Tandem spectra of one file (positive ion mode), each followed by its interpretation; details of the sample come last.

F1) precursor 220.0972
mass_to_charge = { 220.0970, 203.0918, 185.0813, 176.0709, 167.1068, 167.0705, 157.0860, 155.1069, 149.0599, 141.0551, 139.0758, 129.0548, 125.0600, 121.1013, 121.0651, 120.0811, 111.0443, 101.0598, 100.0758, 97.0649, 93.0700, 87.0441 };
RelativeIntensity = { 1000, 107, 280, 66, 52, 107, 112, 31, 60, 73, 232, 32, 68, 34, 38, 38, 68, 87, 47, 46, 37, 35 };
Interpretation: Ion formula C12H14NO3+; adduct and structure open. A better scan would help confirm this. Elutes at 1.0 min.
Peak assignments: m/z 220.0970 C12H14NO3+ (precursor); m/z 176.0709 C10H10NO2+ (loss of C2H4O); m/z 167.0705 C9H11O3+ (loss of C3H3N); m/z 149.0599 C9H9O2+ (loss of C3H5NO); m/z 141.0551 C7H9O3+ (loss of C5H5N); m/z 139.0758 C8H11O2+ (loss of C4H3NO); m/z 129.0548 C6H9O3+ (loss of C6H5N); m/z 125.0600 C7H9O2+ (loss of C5H5NO); m/z 121.1013 C9H13+ (loss of C3HNO3); m/z 121.0651 C8H9O+ (loss of C4H5NO2); m/z 120.0811 C8H10N+ (loss of C4H4O3); m/z 111.0443 C6H7O2+ (loss of C6H7NO); m/z 101.0598 C5H9O2+ (loss of C7H5NO); m/z 100.0758 C5H10NO+ (loss of C7H4O2); m/z 97.0649 C6H9O+ (loss of C6H5NO2); m/z 93.0700 C7H9+ (loss of C5H5NO3); m/z 87.0441 C4H7O2+ (loss of C8H7NO)

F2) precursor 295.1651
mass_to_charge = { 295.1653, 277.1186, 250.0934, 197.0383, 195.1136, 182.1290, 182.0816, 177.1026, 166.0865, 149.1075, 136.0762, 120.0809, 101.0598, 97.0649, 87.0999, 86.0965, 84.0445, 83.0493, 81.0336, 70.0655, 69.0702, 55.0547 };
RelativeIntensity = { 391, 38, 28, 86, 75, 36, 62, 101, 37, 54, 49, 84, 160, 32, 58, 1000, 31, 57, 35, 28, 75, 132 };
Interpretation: [M+H]+ of C15H22N2O4; a weak lead is H-Leu-Tyr-OH, CC(C)CC(N)C(=O)NC(Cc1ccc(O)cc1)C(=O)O or something close to it. Class: Carboxylic acids and derivatives. A better scan would help confirm this. Elutes at 1.1 min.
Peak assignments: m/z 295.1653 C15H23N2O4+ (precursor); m/z 195.1136 C10H15N2O2+ (loss of C5H8O2); m/z 182.0816 C9H12NO3+ (loss of C6H11NO); m/z 177.1026 C10H13N2O+ (loss of C5H10O3); m/z 149.1075 C9H13N2+ (loss of C6H10O4); m/z 136.0762 C8H10NO+ (loss of C7H13NO3); m/z 120.0809 C8H10N+ (loss of C7H13NO4); m/z 101.0598 C5H9O2+ (loss of C10H14N2O2); m/z 86.0965 C5H12N+; m/z 83.0493 C5H7O+; m/z 69.0702 C5H9+; m/z 55.0547 C4H7+
Possible structures for C15H22N2O4 [M+H]+ (probability): 0.06 Ile-Tyr, CCC(C)C(N)C(=O)NC(Cc1ccc(O)cc1)C(=O)O; 0.04 H-Leu-Tyr-OH, CC(C)CC(N)C(=O)NC(Cc1ccc(O)cc1)C(=O)O; 0.90 none of these

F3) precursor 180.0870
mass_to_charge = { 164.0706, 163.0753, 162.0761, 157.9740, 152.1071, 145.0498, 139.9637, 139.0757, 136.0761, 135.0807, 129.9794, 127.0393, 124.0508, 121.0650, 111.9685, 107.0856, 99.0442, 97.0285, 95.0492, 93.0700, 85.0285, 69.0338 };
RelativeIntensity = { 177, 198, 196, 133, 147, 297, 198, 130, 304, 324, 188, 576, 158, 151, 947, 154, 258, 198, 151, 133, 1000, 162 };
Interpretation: C6H14NO5+; most likely C6H10O5 as [M+NH4]+. No structure assigned. Elutes at 1.0 min.

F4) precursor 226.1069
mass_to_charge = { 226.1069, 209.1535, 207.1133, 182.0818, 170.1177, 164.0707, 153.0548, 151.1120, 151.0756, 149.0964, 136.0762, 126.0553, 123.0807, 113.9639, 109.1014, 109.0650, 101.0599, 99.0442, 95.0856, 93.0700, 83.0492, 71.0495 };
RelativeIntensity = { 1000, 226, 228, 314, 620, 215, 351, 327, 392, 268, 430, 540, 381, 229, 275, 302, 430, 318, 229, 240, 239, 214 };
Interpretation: C11H16NO4+; most likely C11H15NO4 as [M+H]+. No structure assigned. A better scan would help confirm this. Elutes at 1.0 min.
Peak assignments: m/z 226.1069 C11H16NO4+ (precursor); m/z 182.0818 C9H12NO3+ (loss of C2H4O); m/z 170.1177 C9H16NO2+ (loss of C2O2); m/z 164.0707 C9H10NO2+ (loss of C2H6O2); m/z 153.0548 C8H9O3+ (loss of C3H7NO); m/z 151.1120 C10H15O+ (loss of CHNO3); m/z 151.0756 C9H11O2+ (loss of C2H5NO2); m/z 149.0964 C10H13O+ (loss of CH3NO3); m/z 136.0762 C8H10NO+ (loss of C3H6O3); m/z 126.0553 C6H8NO2+ (loss of C5H8O2); m/z 123.0807 C8H11O+ (loss of C3H5NO3); m/z 109.1014 C8H13+ (loss of C3H3NO4); m/z 109.0650 C7H9O+ (loss of C4H7NO3); m/z 101.0599 C5H9O2+ (loss of C6H7NO2); m/z 99.0442 C5H7O2+ (loss of C6H9NO2); m/z 95.0856 C7H11+ (loss of C4H5NO4); m/z 93.0700 C7H9+ (loss of C4H7NO4); m/z 83.0492 C5H7O+ (loss of C6H9NO3); m/z 71.0495 C4H7O+ (loss of C7H9NO3)

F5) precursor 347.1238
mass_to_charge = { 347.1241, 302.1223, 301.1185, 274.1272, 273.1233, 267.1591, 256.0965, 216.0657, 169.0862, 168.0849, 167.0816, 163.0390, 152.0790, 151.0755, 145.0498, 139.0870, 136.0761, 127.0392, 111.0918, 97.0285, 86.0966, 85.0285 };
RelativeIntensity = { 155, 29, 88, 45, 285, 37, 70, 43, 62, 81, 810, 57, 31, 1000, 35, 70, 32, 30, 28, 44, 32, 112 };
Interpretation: C17H19N2O6+; most likely C17H18N2O6 as [M+H]+. No structure assigned. A better scan would help confirm this. Elutes at 1.1 min.
Peak assignments: m/z 347.1241 C17H19N2O6+ (precursor); m/z 301.1185 C16H17N2O4+ (loss of CH2O2); m/z 273.1233 C15H17N2O3+ (loss of C2H2O3); m/z 256.0965 C15H14NO3+ (loss of C2H5NO3); m/z 216.0657 C12H10NO3+ (loss of C5H9NO3); m/z 167.0816 C8H11N2O2+ (loss of C9H8O4); m/z 163.0390 C9H7O3+ (loss of C8H12N2O3); m/z 151.0755 C9H11O2+ (loss of C8H8N2O4); m/z 139.0870 C7H11N2O+; m/z 97.0285 C5H5O2+; m/z 85.0285 C4H5O2+

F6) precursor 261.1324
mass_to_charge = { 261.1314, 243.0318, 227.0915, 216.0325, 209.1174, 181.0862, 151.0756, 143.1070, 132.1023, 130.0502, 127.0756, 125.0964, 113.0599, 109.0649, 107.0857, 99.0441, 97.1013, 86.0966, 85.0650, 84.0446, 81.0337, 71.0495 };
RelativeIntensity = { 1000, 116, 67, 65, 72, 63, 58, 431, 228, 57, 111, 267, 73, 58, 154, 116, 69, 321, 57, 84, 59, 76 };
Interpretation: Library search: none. No confident formula. Low-mass fragments fit 143.1070 C8H15O2+, 132.1023 C6H14NO2+, 127.0756 C7H11O2+, 125.0964 C8H13O+, 113.0599 C6H9O2+, 109.0649 C7H9O+, 107.0857 C8H11+, 99.0441 C5H7O2+, 97.1013 C7H13+, 86.0966 C5H12N+, 85.0650 C5H9O+, 84.0446 C4H6NO+, 81.0337 C5H5O+, 71.0495 C4H7O+. Elutes at 1.0 min.

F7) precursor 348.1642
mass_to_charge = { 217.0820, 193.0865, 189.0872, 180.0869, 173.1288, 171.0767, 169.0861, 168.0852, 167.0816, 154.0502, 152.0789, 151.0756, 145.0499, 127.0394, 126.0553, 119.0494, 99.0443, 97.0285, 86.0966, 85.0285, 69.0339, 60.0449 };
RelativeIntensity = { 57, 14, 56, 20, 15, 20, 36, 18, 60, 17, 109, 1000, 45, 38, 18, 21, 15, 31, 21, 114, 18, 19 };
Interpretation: [M+NH4]+ of C15H22O8; probably COc1cc(CCO)ccc1OC1OC(CO)C(O)C(O)C1O or a near isomer. Class: Organooxygen compounds. Elutes at 1.0 min.
Peak assignments: m/z 151.0756 C9H11O2+ (loss of C6H15NO6); m/z 145.0499 C6H9O4+; m/z 85.0285 C4H5O2+
Possible structures for C15H22O8 [M+NH4]+ (probability): 0.12 COc1cc(CCO)ccc1OC1OC(CO)C(O)C(O)C1O; 0.08 COc1cc(CCOC2OC(CO)C(O)C(O)C2O)ccc1O; 0.03 COc1ccc(CCO)cc1OC1OC(CO)C(O)C(O)C1O (in silico); 0.77 none of these

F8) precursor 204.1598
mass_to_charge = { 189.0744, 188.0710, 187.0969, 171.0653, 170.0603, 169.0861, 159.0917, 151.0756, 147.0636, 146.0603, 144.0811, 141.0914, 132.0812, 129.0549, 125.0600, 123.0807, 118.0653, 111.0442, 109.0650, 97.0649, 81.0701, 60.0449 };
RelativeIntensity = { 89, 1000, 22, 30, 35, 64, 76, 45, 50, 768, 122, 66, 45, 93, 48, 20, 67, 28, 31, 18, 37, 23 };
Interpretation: Best ion formula, uncertain: C10H22NO3+. This spectrum alone may not be enough to confirm it. Some main peaks are unassigned, so the spectrum may be mixed. Elutes at 1.1 min.

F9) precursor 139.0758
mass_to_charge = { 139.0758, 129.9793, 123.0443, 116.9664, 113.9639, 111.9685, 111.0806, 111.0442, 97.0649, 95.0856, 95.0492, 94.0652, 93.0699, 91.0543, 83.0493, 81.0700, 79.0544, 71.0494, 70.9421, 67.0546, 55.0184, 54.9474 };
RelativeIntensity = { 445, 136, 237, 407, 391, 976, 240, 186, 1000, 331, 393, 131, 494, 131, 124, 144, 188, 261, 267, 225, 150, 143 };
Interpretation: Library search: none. No confident formula. Losses from the precursor: CO to 111.0806, C2H2O to 97.0649, CO2 to 95.0856, CH2O2 to 93.0699. Low-mass fragments fit 123.0443 C7H7O2+, 111.0806 C7H11O+, 111.0442 C6H7O2+, 97.0649 C6H9O+, 95.0856 C7H11+, 95.0492 C6H7O+, 94.0652 C6H8N+, 93.0699 C7H9+, 91.0543 C7H7+, 83.0493 C5H7O+, 81.0700 C6H9+, 79.0544 C6H7+, 71.0494 C4H7O+, 67.0546 C5H7+, 55.0184 C3H3O+. Elutes at 1.0 min.

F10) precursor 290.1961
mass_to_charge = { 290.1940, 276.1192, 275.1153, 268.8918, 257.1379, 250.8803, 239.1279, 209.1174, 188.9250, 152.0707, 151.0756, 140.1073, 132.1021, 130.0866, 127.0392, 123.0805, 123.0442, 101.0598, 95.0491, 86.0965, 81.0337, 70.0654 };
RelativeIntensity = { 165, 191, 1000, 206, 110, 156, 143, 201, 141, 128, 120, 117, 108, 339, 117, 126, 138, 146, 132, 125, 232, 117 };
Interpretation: Best ion formula, uncertain: C14H28NO5+. A better scan would help confirm this. Elutes at 1.0 min.
Peak assignments: m/z 290.1940 C14H28NO5+ (precursor); m/z 209.1174 C12H17O3+ (loss of C2H11NO2); m/z 152.0707 C8H10NO2+ (loss of C6H18O3); m/z 151.0756 C9H11O2+ (loss of C5H17NO3); m/z 140.1073 C8H14NO+ (loss of C6H14O4); m/z 132.1021 C6H14NO2+ (loss of C8H14O3); m/z 130.0866 C6H12NO2+ (loss of C8H16O3); m/z 127.0392 C6H7O3+ (loss of C8H21NO2); m/z 123.0805 C8H11O+ (loss of C6H17NO4); m/z 123.0442 C7H7O2+ (loss of C7H21NO3); m/z 101.0598 C5H9O2+ (loss of C9H19NO3); m/z 95.0491 C6H7O+ (loss of C8H21NO4); m/z 86.0965 C5H12N+; m/z 81.0337 C5H5O+; m/z 70.0654 C4H8N+

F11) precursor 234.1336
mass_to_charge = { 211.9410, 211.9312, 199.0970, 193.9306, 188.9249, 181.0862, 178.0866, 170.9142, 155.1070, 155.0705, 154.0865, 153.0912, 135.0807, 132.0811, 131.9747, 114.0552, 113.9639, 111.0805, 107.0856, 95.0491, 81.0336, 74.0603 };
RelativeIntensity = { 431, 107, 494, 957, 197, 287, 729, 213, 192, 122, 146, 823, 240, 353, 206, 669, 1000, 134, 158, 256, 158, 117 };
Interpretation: Ion formula C10H20NO5+; adduct and structure open. Elutes at 1.1 min.
Peak assignments: m/z 199.0970 C10H15O4+ (loss of H2O + NH3); m/z 181.0862 C10H13O3+ (loss of 2 H2O + NH3); m/z 155.1070 C9H15O2+ (loss of CH5NO3); m/z 155.0705 C8H11O3+ (loss of C2H9NO2); m/z 154.0865 C8H12NO2+ (loss of C2H8O3); m/z 153.0912 C9H13O2+ (loss of CH7NO3); m/z 135.0807 C9H11O+ (loss of CH9NO4); m/z 111.0805 C7H11O+ (loss of C3H9NO4); m/z 107.0856 C8H11+ (loss of C2H9NO5); m/z 95.0491 C6H7O+ (loss of C4H13NO4); m/z 81.0336 C5H5O+ (loss of C5H15NO4)

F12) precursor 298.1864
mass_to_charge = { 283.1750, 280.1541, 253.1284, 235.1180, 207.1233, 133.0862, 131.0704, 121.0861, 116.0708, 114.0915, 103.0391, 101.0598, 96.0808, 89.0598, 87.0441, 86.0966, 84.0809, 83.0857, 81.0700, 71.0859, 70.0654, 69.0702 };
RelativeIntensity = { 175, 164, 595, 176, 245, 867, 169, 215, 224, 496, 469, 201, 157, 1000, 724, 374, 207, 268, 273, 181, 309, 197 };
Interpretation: Ion formula C12H28NO7+; adduct and structure open. A better scan would help confirm this. Elutes at 1.1 min.
Peak assignments: m/z 253.1284 C10H21O7+ (loss of C2H7N); m/z 235.1180 C10H19O6+ (loss of C2H9NO); m/z 207.1233 C9H19O5+ (loss of C3H9NO2); m/z 133.0862 C6H13O3+ (loss of C6H15NO4); m/z 131.0704 C6H11O3+ (loss of C6H17NO4); m/z 121.0861 C5H13O3+ (loss of C7H15NO4); m/z 103.0391 C4H7O3+ (loss of C8H21NO4); m/z 101.0598 C5H9O2+ (loss of C7H19NO5); m/z 89.0598 C4H9O2+; m/z 87.0441 C4H7O2+; m/z 83.0857 C6H11+; m/z 81.0700 C6H9+; m/z 71.0859 C5H11+; m/z 69.0702 C5H9+

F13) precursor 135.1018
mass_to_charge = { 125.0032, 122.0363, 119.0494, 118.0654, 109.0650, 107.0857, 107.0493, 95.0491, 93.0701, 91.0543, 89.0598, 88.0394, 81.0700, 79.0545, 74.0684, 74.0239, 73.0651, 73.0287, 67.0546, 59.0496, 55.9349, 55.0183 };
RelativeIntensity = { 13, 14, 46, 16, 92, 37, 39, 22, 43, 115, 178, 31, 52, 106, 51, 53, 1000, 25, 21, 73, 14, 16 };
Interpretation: [M+H]+ of C6H14O3; a weak lead is 2-(2-Ethoxyethoxy)ethanol, CCOCCOCCO or something close to it. Elutes at 1.0 min.
Peak assignments: m/z 89.0598 C4H9O2+ (loss of C2H6O); m/z 81.0700 C6H9+ (loss of 3 H2O); m/z 73.0651 C4H9O+ (loss of C2H6O2); m/z 59.0496 C3H7O+ (loss of C3H8O2)
Possible structures for C6H14O3 [M+H]+ (probability): 0.45 2-(2-Ethoxyethoxy)ethanol, CCOCCOCCO; 0.55 none of these

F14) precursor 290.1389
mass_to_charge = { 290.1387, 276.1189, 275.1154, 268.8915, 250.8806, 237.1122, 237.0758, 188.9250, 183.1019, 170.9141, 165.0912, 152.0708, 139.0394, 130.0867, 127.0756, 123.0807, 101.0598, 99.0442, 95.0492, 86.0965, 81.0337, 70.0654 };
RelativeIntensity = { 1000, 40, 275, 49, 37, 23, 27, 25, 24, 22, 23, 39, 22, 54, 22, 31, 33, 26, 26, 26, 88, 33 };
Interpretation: Best ion formula, uncertain: C16H20NO4+. Elutes at 1.0 min.
Peak assignments: m/z 290.1387 C16H20NO4+ (precursor); m/z 275.1154 C15H17NO4+•; m/z 237.1122 C13H17O4+ (loss of C3H3N); m/z 183.1019 C10H15O3+ (loss of C6H5NO); m/z 165.0912 C10H13O2+ (loss of C6H7NO2); m/z 152.0708 C8H10NO2+ (loss of C8H10O2); m/z 139.0394 C7H7O3+ (loss of C9H13NO); m/z 130.0867 C6H12NO2+ (loss of C10H8O2); m/z 127.0756 C7H11O2+ (loss of C9H9NO2); m/z 123.0807 C8H11O+ (loss of C8H9NO3); m/z 101.0598 C5H9O2+ (loss of C11H11NO2); m/z 99.0442 C5H7O2+ (loss of C11H13NO2); m/z 95.0492 C6H7O+ (loss of C10H13NO3); m/z 86.0965 C5H12N+; m/z 81.0337 C5H5O+; m/z 70.0654 C4H8N+

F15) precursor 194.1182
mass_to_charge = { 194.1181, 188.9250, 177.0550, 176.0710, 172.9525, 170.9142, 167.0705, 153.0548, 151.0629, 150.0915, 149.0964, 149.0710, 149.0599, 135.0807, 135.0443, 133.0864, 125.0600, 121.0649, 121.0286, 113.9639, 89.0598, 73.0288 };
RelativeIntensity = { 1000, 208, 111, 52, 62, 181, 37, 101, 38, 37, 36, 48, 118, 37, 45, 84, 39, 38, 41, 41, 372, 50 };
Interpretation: Best ion formula, uncertain: C11H16NO2+. A better scan would help confirm this. Elutes at 1.1 min.

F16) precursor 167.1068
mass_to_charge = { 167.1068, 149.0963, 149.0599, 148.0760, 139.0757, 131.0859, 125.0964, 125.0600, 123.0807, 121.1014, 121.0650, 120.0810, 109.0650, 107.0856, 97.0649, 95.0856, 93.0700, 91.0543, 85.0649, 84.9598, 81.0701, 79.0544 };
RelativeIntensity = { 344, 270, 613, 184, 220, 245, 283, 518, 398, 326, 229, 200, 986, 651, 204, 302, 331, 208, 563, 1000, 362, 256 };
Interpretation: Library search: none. No confident formula. Losses from the precursor: C2H2O to 125.0964, C3H6 to 125.0600, CH2O2 to 121.1014, C2H4O2 to 107.0856. Low-mass fragments fit 149.0963 C10H13O+, 139.0757 C8H11O2+, 125.0964 C8H13O+, 125.0600 C7H9O2+, 123.0807 C8H11O+, 121.1014 C9H13+, 121.0650 C8H9O+, 120.0810 C8H10N+, 109.0650 C7H9O+, 107.0856 C8H11+, 97.0649 C6H9O+, 95.0856 C7H11+, 93.0700 C7H9+, 91.0543 C7H7+, 85.0649 C5H9O+, 81.0701 C6H9+, 79.0544 C6H7+. Elutes at 1.1 min.

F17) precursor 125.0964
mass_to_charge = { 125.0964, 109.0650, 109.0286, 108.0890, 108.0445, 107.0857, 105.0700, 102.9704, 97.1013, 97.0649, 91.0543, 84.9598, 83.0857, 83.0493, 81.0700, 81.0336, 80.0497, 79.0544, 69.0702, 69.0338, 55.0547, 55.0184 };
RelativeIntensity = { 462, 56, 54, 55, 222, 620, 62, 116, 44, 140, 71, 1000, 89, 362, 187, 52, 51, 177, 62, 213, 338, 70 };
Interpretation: C8H13O+; most likely C8H12O as [M+H]+. No structure assigned. Elutes at 1.0 min.
Peak assignments: m/z 125.0964 C8H13O+ (precursor); m/z 109.0650 C7H9O+ (loss of CH4); m/z 107.0857 C8H11+ (loss of H2O); m/z 97.1013 C7H13+ (loss of CO); m/z 97.0649 C6H9O+ (loss of C2H4); m/z 91.0543 C7H7+ (loss of CH6O); m/z 83.0857 C6H11+ (loss of C2H2O); m/z 83.0493 C5H7O+ (loss of C3H6); m/z 81.0700 C6H9+ (loss of C2H4O); m/z 81.0336 C5H5O+ (loss of C3H8); m/z 79.0544 C6H7+ (loss of C2H6O); m/z 69.0702 C5H9+ (loss of C3H4O); m/z 69.0338 C4H5O+ (loss of C4H8); m/z 55.0547 C4H7+ (loss of C4H6O); m/z 55.0184 C3H3O+ (loss of C5H10)
Possible structures for C8H12O [M+H]+ (probability): 0.04 3,5-Dimethyl-2-cyclohexen-1-one, CC1=CC(=O)CC(C)C1; 0.04 3,4-dimethylcyclohex-2-en-1-one, CC1=CC(=O)CCC1C; 0.04 2,5-dimethylcyclohex-2-en-1-one, CC1=CCC(C)CC1=O; 0.88 none of these

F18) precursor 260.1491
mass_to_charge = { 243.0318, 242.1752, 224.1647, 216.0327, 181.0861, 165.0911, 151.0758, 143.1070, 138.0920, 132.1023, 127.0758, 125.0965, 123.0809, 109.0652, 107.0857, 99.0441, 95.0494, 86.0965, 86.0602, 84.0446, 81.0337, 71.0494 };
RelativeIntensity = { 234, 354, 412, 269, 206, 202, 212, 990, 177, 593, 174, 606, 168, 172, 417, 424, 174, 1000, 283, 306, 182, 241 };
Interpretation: Best ion formula, uncertain: C12H22NO5+. Elutes at 1.0 min.
Peak assignments: m/z 181.0861 C10H13O3+ (loss of C2H9NO2); m/z 165.0911 C10H13O2+ (loss of C2H9NO3); m/z 151.0758 C9H11O2+ (loss of C3H11NO3); m/z 143.1070 C8H15O2+ (loss of C4H7NO3); m/z 138.0920 C8H12NO+ (loss of C4H10O4); m/z 132.1023 C6H14NO2+ (loss of C6H8O3); m/z 127.0758 C7H11O2+ (loss of C5H11NO3); m/z 125.0965 C8H13O+ (loss of C4H9NO4); m/z 123.0809 C8H11O+ (loss of C4H11NO4); m/z 109.0652 C7H9O+ (loss of C5H13NO4); m/z 107.0857 C8H11+ (loss of C4H11NO5); m/z 99.0441 C5H7O2+ (loss of C7H15NO3); m/z 95.0494 C6H7O+ (loss of C6H15NO4); m/z 86.0965 C5H12N+ (loss of C7H10O5); m/z 86.0602 C4H8NO+ (loss of C8H14O4); m/z 84.0446 C4H6NO+ (loss of C8H16O4); m/z 81.0337 C5H5O+ (loss of C7H17NO4); m/z 71.0494 C4H7O+ (loss of C8H15NO4)

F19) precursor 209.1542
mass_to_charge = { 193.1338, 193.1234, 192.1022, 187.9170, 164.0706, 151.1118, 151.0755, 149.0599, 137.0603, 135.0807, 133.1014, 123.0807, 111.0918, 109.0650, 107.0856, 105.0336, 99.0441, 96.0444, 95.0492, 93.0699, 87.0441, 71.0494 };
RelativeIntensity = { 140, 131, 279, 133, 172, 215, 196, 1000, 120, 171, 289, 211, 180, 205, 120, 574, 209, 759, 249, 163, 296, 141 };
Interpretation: C13H21O2+; most likely C13H20O2 as [M+H]+. No structure assigned. A better scan would help confirm this. Elutes at 1.1 min.
Peak assignments: m/z 193.1234 C12H17O2+ (loss of CH4); m/z 151.1118 C10H15O+ (loss of C3H6O); m/z 151.0755 C9H11O2+ (loss of C4H10); m/z 137.0603 C8H9O2+ (loss of C5H12); m/z 135.0807 C9H11O+ (loss of C4H10O); m/z 133.1014 C10H13+ (loss of C3H8O2); m/z 123.0807 C8H11O+ (loss of C5H10O); m/z 109.0650 C7H9O+ (loss of C6H12O); m/z 107.0856 C8H11+ (loss of C5H10O2); m/z 105.0336 C7H5O+ (loss of C6H16O); m/z 99.0441 C5H7O2+ (loss of C8H14); m/z 95.0492 C6H7O+ (loss of C7H14O); m/z 93.0699 C7H9+ (loss of C6H12O2); m/z 87.0441 C4H7O2+ (loss of C9H14); m/z 71.0494 C4H7O+ (loss of C9H14O)

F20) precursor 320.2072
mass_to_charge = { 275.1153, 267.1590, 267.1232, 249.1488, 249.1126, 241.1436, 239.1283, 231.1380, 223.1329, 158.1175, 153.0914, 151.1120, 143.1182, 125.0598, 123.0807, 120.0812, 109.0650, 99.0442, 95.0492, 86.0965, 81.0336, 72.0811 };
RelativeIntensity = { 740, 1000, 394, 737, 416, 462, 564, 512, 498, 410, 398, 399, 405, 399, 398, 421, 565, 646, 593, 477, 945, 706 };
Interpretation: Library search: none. No confident formula. Low-mass fragments fit 158.1175 C8H16NO2+, 143.1182 C7H15N2O+, 120.0812 C8H10N+, 109.0650 C7H9O+, 99.0442 C5H7O2+, 95.0492 C6H7O+, 86.0965 C5H12N+, 81.0336 C5H5O+, 72.0811 C4H10N+. Elutes at 1.1 min.

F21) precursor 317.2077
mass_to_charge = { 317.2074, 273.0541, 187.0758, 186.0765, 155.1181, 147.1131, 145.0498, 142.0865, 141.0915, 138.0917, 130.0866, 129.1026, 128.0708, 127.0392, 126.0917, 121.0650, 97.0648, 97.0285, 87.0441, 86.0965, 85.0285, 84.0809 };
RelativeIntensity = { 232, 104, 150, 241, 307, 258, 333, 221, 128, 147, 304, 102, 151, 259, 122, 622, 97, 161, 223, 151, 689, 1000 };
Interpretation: C15H29N2O5+; most likely C15H28N2O5 as [M+H]+. No structure assigned. Class: Carboxylic acids and derivatives. Elutes at 1.1 min.
Peak assignments: m/z 317.2074 C15H29N2O5+ (precursor); m/z 186.0765 C8H12NO4+ (loss of C7H17NO); m/z 155.1181 C8H15N2O+ (loss of C7H14O4); m/z 147.1131 C6H15N2O2+ (loss of C9H14O3); m/z 145.0498 C6H9O4+ (loss of C9H20N2O); m/z 142.0865 C7H12NO2+ (loss of C8H17NO3); m/z 141.0915 C8H13O2+ (loss of C7H16N2O3); m/z 138.0917 C8H12NO+ (loss of C7H17NO4); m/z 130.0866 C6H12NO2+ (loss of C9H17NO3); m/z 129.1026 C6H13N2O+ (loss of C9H16O4); m/z 128.0708 C6H10NO2+ (loss of C9H19NO3); m/z 127.0392 C6H7O3+ (loss of C9H22N2O2); m/z 126.0917 C7H12NO+ (loss of C8H17NO4); m/z 121.0650 C8H9O+ (loss of C7H20N2O4); m/z 97.0648 C6H9O+; m/z 97.0285 C5H5O2+; m/z 87.0441 C4H7O2+; m/z 86.0965 C5H12N+; m/z 85.0285 C4H5O2+; m/z 84.0809 C5H10N+
Possible structures for C15H28N2O5 [M+H]+ (probability): 0.13 9-[[(1S)-5-amino-1-carboxypentyl]amino]-9-oxononanoic acid, NCCCCC(NC(=O)CCCCCCCC(=O)O)C(=O)O (in silico); 0.10 9-[[(5S)-5-amino-5-carboxypentyl]amino]-9-oxononanoic acid, NC(CCCCNC(=O)CCCCCCCC(=O)O)C(=O)O; 0.77 none of these

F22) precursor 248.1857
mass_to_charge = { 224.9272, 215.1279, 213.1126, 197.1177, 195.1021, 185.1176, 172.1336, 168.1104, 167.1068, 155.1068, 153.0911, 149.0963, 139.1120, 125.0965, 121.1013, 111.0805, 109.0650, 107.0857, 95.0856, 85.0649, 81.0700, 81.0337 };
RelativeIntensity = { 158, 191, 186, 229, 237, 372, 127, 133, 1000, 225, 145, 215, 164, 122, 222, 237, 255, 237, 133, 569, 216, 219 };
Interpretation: Best ion formula, uncertain: C12H26NO4+. Elutes at 1.1 min.
Peak assignments: m/z 185.1176 C10H17O3+ (loss of C2H9NO); m/z 172.1336 C9H18NO2+ (loss of C3H8O2); m/z 167.1068 C10H15O2+ (loss of C2H11NO2); m/z 155.1068 C9H15O2+ (loss of C3H11NO2); m/z 153.0911 C9H13O2+ (loss of C3H13NO2); m/z 149.0963 C10H13O+ (loss of C2H13NO3); m/z 139.1120 C9H15O+ (loss of C3H11NO3); m/z 125.0965 C8H13O+ (loss of C4H13NO3); m/z 121.1013 C9H13+ (loss of C3H13NO4); m/z 111.0805 C7H11O+ (loss of C5H15NO3); m/z 109.0650 C7H9O+ (loss of C5H17NO3); m/z 107.0857 C8H11+ (loss of C4H15NO4); m/z 95.0856 C7H11+ (loss of C5H15NO4); m/z 85.0649 C5H9O+ (loss of C7H17NO3); m/z 81.0700 C6H9+ (loss of C6H17NO4); m/z 81.0337 C5H5O+ (loss of C7H21NO3)

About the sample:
Source: Homo sapiens
MS platform: Q Exactive
Study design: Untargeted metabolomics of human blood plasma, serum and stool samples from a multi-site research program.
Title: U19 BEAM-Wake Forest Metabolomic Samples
Tags: Serum, Plasma, Fecal
Accession: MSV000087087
